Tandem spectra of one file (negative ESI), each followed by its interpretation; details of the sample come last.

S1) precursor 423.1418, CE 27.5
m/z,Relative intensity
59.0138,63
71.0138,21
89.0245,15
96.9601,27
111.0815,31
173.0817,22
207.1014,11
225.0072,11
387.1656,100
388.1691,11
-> Ion C18H28ClO9-, likely [M+Cl]- of C18H28O9; structure open. Estimated probability 0.89.
Ranked candidates for C18H28O9 [M+Cl]-: 12:4+3O fatty acyl hexoside, O=C(O)CC1CCC(=O)C1CC=CCCOC1OC(CO)C(O)C(O)C1O 0.12; CC=CC(CC1C(=O)CCC1CC(=O)O)OC1OC(CO)C(O)C(O)C1O 0.06; something else 0.82
Peak assignments: m/z 387.1656 C18H27O9- (HCl lost); m/z 173.0817 C8H13O4-; m/z 111.0815 C7H11O-; m/z 89.0245 C3H5O3-; m/z 71.0138 C3H3O2-; m/z 59.0138 C2H3O2-

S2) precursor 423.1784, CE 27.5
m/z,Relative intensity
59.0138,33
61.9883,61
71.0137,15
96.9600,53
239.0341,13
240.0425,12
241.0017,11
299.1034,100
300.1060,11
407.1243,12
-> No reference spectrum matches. Formula: undetermined. Fragments with one fitting formula: 71.0137 C3H3O2-, 59.0138 C2H3O2-.

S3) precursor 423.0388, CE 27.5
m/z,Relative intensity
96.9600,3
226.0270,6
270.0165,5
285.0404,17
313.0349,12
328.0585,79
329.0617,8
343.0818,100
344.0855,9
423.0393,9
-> Ion C18H15O10S-, likely [M-H]- of C18H16O10S; structure open.

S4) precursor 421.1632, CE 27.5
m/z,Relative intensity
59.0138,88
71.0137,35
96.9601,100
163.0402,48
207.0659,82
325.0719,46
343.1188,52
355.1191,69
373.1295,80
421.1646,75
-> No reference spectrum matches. Formula: undetermined. Fragments with one fitting formula: 71.0137 C3H3O2-, 59.0138 C2H3O2-.

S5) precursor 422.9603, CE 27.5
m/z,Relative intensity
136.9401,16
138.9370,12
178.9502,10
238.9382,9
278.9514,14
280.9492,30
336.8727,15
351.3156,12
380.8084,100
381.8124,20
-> Likely inorganic or metal-containing ion. Estimated probability 0.65.

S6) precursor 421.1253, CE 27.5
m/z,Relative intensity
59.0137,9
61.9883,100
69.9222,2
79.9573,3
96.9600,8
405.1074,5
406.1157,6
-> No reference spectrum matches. Candidate ion formulas, none certain: C19H21N2O9- 0.90. Fragments with one fitting formula: 59.0137 C2H3O2-.

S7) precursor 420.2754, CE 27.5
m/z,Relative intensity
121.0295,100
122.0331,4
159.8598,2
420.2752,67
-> Best ion formula, uncertain: C24H38NO5-. Estimated probability 0.78.
Peak assignments: m/z 420.2752 precursor; m/z 121.0295 C7H5O2-

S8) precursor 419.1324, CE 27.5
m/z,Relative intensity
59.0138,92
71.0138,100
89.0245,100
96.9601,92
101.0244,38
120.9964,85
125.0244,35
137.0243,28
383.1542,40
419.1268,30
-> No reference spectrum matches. Candidate ion formulas, none certain: C25H23O4S- 0.28. Fragments with one fitting formula: 137.0243 C7H5O3-, 125.0244 C6H5O3-, 101.0244 C4H5O3-, 89.0245 C3H5O3-, 71.0138 C3H3O2-, 59.0138 C2H3O2-. Often a marker: 137.0243 (hydroxybenzoate), 89.0245 (lactate); isomers are possible.

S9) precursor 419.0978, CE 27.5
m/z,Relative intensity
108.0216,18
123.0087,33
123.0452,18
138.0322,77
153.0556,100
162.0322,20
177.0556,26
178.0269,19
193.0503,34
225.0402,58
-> Best ion formula, uncertain: C20H19O10-. Estimated probability 0.82.
Peak assignments: m/z 225.0402 C10H9O6-; m/z 193.0503 C10H9O4-; m/z 178.0269 C9H6O4-•; m/z 177.0556 C10H9O3-; m/z 162.0322 C9H6O3-•; m/z 153.0556 C8H9O3-; m/z 138.0322 C7H6O3-•; m/z 123.0452 C7H7O2-; m/z 108.0216 C6H4O2-•

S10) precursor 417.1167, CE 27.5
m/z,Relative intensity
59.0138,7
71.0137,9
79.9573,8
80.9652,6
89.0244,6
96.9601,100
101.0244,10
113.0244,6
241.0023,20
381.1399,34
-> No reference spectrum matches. Formula: undetermined. Precursor loses HCl to 381.1399. Fragments with one fitting formula: 113.0244 C5H5O3-, 101.0244 C4H5O3-, 89.0244 C3H5O3-, 71.0137 C3H3O2-, 59.0138 C2H3O2-.

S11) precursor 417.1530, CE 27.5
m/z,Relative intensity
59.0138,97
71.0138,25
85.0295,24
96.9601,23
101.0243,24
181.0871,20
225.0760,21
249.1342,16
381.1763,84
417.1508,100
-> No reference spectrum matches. Formula: undetermined. Precursor loses HCl to 381.1763. Fragments with one fitting formula: 101.0243 C4H5O3-, 85.0295 C4H5O2-, 71.0138 C3H3O2-, 59.0138 C2H3O2-.

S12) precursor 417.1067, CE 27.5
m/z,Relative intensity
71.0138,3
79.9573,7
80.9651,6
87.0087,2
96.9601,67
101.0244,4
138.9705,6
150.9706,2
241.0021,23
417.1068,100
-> Best ion formula, uncertain: C14H25O12S-. Estimated probability 0.55.
Peak assignments: m/z 417.1068 precursor; m/z 241.0021 C6H9O8S-; m/z 138.9705 C2H3O5S-; m/z 101.0244 C4H5O3-; m/z 96.9601 HO4S-; m/z 80.9651 HO3S-; m/z 71.0138 C3H3O2-

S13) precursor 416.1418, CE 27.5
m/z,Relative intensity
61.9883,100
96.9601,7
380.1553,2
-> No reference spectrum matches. Candidate ion formulas, none certain: C15H30NO8S2- 0.22; C18H27ClN3O4S- 0.15.

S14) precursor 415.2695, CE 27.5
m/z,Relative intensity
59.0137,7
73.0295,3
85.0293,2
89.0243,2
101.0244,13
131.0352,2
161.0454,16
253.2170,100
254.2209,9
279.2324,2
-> Best ion formula, uncertain: C22H39O7-. Estimated probability 0.60.
Peak assignments: m/z 253.2170 C16H29O2-; m/z 161.0454 C6H9O5-; m/z 101.0244 C4H5O3-; m/z 59.0137 C2H3O2-

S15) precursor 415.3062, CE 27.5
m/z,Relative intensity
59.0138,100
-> Ion C23H43O6-, likely [M-H]- of C23H44O6; structure open. Estimated probability 0.73.
Peak assignments: m/z 59.0138 C2H3O2-

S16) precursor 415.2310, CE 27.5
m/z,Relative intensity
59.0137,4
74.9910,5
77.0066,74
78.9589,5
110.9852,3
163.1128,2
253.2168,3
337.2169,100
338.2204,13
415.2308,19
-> The ion is C25H35O3S-.

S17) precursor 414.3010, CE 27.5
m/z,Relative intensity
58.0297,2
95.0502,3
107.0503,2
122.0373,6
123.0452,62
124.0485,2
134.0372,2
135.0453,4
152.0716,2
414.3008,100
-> Tentatively the lipid FA 18:2 amide of dopamine (C26H41NO3, [M-H]-). Estimated probability 0.63.
Peak assignments: m/z 414.3008 precursor; m/z 135.0453 C8H7O2-; m/z 123.0452 C7H7O2-; m/z 95.0502 C6H7O-

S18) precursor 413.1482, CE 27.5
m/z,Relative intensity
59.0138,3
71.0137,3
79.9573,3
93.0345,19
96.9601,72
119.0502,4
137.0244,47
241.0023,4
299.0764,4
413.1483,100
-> Ion C16H29O10S-, likely [M-H]- of C16H30O10S; structure open. Estimated probability 0.71.
Peak assignments: m/z 413.1483 precursor; m/z 241.0023 C6H9O8S-; m/z 137.0244 C7H5O3-; m/z 119.0502 C8H7O-; m/z 96.9601 HO4S-; m/z 93.0345 C6H5O-; m/z 59.0138 C2H3O2-

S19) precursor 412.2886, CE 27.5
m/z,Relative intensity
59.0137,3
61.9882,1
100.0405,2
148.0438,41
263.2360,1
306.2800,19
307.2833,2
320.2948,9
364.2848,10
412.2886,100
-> Tentatively the lipid FA 18:1 amide of methionine (C23H43NO3S, [M-H]-). Estimated probability 0.60.
Peak assignments: m/z 412.2886 precursor; m/z 306.2800 C20H36NO-; m/z 148.0438 C5H10NO2S-; m/z 100.0405 C4H6NO2-; m/z 59.0137 C2H3O2-

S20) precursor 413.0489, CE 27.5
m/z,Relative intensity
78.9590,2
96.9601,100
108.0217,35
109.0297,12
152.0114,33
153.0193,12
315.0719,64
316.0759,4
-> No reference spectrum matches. Formula: undetermined. Precursor loses H3PO4 to 315.0719. Fragments with one fitting formula: 109.0297 C6H5O2-.

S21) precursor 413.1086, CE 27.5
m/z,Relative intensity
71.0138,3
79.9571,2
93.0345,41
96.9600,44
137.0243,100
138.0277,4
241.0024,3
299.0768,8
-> Ion C18H21O11-, likely [M-H]- of C18H22O11; structure open. Estimated probability 0.88.
Peak assignments: m/z 137.0243 C7H5O3-; m/z 93.0345 C6H5O-

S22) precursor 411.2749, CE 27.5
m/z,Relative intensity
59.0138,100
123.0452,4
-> Ion C23H39O6-, likely [M-H]- of C23H40O6; structure open. Estimated probability 0.88.
Peak assignments: m/z 123.0452 C7H7O2-; m/z 59.0138 C2H3O2-

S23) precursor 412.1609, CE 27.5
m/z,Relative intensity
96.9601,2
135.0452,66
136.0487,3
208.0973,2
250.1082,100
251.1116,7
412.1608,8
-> Best ion formula, uncertain: C19H26NO9-. Estimated probability 0.69.
Peak assignments: m/z 412.1608 precursor; m/z 250.1082 C13H16NO4-; m/z 135.0452 C8H7O2-

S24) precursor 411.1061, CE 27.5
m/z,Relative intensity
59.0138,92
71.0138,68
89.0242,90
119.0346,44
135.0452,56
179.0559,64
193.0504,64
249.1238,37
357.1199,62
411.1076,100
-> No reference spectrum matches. Formula: undetermined. Fragments with one fitting formula: 89.0242 C3H5O3-, 71.0138 C3H3O2-, 59.0138 C2H3O2-. Often a marker: 89.0242 (lactate); isomers are possible.

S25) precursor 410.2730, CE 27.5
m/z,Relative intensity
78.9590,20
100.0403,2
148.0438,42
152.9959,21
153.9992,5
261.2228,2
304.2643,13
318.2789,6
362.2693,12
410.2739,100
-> Tentatively the lipid FA 18:2 amide of methionine (C23H41NO3S, [M-H]-).

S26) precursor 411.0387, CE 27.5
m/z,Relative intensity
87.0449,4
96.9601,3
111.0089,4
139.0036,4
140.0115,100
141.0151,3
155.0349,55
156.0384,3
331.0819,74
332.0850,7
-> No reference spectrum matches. Candidate ion formulas, none certain: C17H15O10S- 0.42. Precursor loses SO3 to 331.0819.

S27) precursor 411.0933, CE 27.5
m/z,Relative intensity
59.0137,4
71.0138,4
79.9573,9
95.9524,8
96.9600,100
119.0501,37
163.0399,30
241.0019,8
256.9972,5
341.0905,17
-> Best ion formula, uncertain: C18H19O11-.

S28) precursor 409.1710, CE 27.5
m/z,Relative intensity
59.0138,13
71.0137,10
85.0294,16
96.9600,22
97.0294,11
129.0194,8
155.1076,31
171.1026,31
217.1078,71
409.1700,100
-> Best ion formula, uncertain: C17H29O11-. Estimated probability 0.55.
Ranked candidates for C17H30O11 [M-H]-: OCC1OC(OC2C(CO)OC(OC3CCCC3)C(O)C2O)C(O)C(O)C1O 0.08; C=CCCCOC1OC(CO)C(OC2OC(CO)C(O)C(O)C2O)C(O)C1O 0.07; something else 0.85
Peak assignments: m/z 409.1700 precursor; m/z 217.1078 C10H17O5-; m/z 171.1026 C9H15O3-; m/z 155.1076 C9H15O2-; m/z 129.0194 C5H5O4-; m/z 97.0294 C5H5O2-; m/z 85.0294 C4H5O2-; m/z 71.0137 C3H3O2-; m/z 59.0138 C2H3O2-

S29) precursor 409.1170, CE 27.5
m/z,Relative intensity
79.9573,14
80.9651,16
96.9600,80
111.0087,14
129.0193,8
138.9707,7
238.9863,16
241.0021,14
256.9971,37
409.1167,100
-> Ion C16H25O10S-, likely [M-H]- of C16H26O10S; structure open. Estimated probability 0.83.
Peak assignments: m/z 409.1167 precursor; m/z 256.9971 C6H9O9S-; m/z 241.0021 C6H9O8S-; m/z 238.9863 C6H7O8S-; m/z 138.9707 C2H3O5S-; m/z 129.0193 C5H5O4-; m/z 111.0087 C5H3O3-; m/z 96.9600 HO4S-; m/z 80.9651 HO3S-

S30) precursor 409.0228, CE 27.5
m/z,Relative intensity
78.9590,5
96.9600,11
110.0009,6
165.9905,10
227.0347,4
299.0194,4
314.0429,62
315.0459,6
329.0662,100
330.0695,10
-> Ion C17H13O10S-, likely [M-H]- of C17H14O10S; structure open.

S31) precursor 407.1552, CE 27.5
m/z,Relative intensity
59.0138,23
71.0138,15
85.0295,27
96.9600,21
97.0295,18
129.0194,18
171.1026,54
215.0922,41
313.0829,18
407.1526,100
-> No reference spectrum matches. Formula: undetermined. Fragments with one fitting formula: 171.1026 C9H15O3-, 129.0194 C5H5O4-, 97.0295 C5H5O2-, 85.0295 C4H5O2-, 71.0138 C3H3O2-, 59.0138 C2H3O2-.

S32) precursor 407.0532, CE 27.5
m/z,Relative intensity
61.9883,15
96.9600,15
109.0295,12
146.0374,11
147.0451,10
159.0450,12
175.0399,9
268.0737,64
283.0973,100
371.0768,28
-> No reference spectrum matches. Formula: undetermined. Precursor loses HCl to 371.0768. Fragments with one fitting formula: 109.0295 C6H5O2-.

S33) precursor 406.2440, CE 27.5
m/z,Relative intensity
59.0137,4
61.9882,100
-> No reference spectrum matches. Candidate ion formulas, none certain: C19H36NO8- 0.58.

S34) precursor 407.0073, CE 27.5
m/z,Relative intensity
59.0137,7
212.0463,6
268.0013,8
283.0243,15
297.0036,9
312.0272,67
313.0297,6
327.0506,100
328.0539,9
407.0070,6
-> Ion C17H11O10S-, likely [M-H]- of C17H12O10S; structure open.

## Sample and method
Study organism: Bassia scoparia
Acquired on: Q Exactive
Project: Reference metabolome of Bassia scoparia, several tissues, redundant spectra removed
